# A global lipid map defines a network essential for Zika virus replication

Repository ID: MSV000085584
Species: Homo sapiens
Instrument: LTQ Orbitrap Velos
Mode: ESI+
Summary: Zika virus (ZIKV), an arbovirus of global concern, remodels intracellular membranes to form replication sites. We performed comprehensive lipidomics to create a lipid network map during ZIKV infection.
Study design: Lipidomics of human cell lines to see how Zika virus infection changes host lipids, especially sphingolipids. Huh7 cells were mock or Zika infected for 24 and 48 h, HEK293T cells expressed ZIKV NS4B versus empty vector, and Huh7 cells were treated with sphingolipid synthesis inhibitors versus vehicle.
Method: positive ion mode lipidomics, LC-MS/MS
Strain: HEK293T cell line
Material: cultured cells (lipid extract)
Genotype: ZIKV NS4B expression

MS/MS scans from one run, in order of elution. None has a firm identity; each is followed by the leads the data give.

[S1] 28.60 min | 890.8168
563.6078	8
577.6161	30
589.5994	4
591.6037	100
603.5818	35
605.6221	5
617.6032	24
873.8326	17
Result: Tentative composition C56H108NO6+. A better scan would help confirm this.

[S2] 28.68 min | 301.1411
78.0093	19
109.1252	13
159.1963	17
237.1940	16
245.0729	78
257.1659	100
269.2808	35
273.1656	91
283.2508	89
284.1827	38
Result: Tentative composition C16H22NaO4+. A better scan would help confirm this.

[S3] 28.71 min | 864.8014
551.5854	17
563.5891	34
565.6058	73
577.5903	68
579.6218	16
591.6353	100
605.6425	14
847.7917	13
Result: Ion formula C54H106NO6+; adduct and structure open. A better scan would help confirm this.

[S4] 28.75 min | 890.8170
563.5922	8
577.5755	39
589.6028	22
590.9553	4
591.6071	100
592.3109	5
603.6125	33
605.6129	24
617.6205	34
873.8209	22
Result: Tentative composition C56H108NO6+. A better scan would help confirm this.

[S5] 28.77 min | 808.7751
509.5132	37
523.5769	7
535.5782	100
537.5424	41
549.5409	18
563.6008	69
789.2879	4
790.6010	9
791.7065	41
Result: Tentative composition C51H102NO5+. A better scan would help confirm this.

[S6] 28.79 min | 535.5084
95.0854	36	C7H11+
97.1011	100	C7H13+
109.1013	21	C8H13+
111.1169	54	C8H15+
121.1012	16	C9H13+
123.1171	18	C9H15+
125.1329	12	C9H17+
135.1170	22	C10H15+
137.1327	9	C10H17+
149.1331	10	C11H17+
163.1478	5	C12H19+
211.2066	6	C14H27O+
219.2107	16	C16H27+
237.2212	24	C16H29O+
269.2486	5	C17H33O2+
295.2634	14	C19H35O2+
535.5102	66	precursor
Result: Tentative composition C35H67O3+. Estimated probability 0.58.

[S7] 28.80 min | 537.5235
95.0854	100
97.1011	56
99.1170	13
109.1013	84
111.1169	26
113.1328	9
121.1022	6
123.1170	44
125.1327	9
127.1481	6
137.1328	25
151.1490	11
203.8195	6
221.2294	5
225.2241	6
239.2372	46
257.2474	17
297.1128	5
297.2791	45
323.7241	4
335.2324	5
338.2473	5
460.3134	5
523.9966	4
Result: Formula candidates: C35H69O3+ 0.78. If right, neutral C35H68O3, [M+H]+. Under C35H69O3+: fragments: 297.2791 C19H37O2+, 257.2474 C16H33O2+, 239.2372 C16H31O+, 151.1490 C11H19+, 137.1328 C10H17+, 127.1481 C9H19+, 125.1327 C9H17+, 123.1170 C9H15+, 121.1022 C9H13+, 113.1328 C8H17+, 111.1169 C8H15+, 109.1013 C8H13+, 99.1170 C7H15+, 97.1011 C7H13+, 95.0854 C7H11+. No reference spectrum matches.

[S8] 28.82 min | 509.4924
95.0855	30	C7H11+
97.1011	12	C7H13+
99.1166	7	C7H15+
109.1012	28	C8H13+
111.1169	14	C8H15+
113.1328	6	C8H17+
123.1171	14	C9H15+
127.1485	4	C9H19+
127.9587	3
137.1331	7	C10H17+
141.1629	4
148.9579	2
149.8561	2
151.1493	4
193.1960	3	C14H25+
197.0554	2
207.2156	2
211.2062	39	C14H27O+
229.2166	12	C14H29O2+
269.2481	23	C17H33O2+
281.2912	3
365.0567	3
509.4944	100	precursor
Result: Tentative composition C33H65O3+. Estimated probability 0.81.

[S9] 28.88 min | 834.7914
535.5722	46
537.6033	53
549.5685	4
561.5831	85
562.6168	5
563.6143	100	C39H79O+
575.5827	18
577.6770	4
589.6096	11
816.8066	5
817.9044	24
Result: Tentative composition C53H104NO5+. Estimated probability 0.77.

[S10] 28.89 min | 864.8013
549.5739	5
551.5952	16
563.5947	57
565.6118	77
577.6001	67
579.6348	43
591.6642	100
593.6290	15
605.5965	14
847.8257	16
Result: Tentative composition C54H106NO6+.

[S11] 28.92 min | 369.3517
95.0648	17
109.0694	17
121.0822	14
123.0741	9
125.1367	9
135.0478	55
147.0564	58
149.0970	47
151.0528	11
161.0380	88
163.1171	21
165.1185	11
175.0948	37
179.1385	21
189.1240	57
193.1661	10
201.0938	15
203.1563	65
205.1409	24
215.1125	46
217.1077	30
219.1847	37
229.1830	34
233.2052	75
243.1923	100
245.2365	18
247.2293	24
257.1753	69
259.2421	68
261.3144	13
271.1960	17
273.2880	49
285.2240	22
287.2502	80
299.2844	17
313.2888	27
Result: Tentative composition C27H45+. A better scan would help confirm this. Much of the strong signal is not assigned to this ion.

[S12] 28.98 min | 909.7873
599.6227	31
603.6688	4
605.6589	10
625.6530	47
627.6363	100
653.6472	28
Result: Ion formula C57H106NaO6+; adduct and structure open. A better scan would help confirm this.

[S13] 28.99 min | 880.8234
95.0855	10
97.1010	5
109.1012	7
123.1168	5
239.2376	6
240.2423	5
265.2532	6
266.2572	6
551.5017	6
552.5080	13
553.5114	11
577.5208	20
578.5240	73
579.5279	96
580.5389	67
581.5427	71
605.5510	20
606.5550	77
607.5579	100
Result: Tentative composition C55H108NO6+. What was isolated is the M+2 isotope of that ion.

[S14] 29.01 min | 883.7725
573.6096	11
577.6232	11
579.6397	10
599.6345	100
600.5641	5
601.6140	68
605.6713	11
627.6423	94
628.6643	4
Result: Ion formula C55H104NaO6+; adduct and structure open. A better scan would help confirm this.

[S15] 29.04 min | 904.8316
577.5930	23	C39H77O2+
603.6265	46
605.5725	100
606.4031	5
631.7091	10
887.9022	23
Result: Tentative composition C57H110NO6+. A better scan would help confirm this. Estimated probability 0.71.

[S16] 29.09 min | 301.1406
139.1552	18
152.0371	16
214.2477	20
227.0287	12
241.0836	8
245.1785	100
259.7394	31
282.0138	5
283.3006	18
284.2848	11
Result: Tentative composition C16H22NaO4+. A better scan would help confirm this. Much of the strong signal is not assigned to this ion.
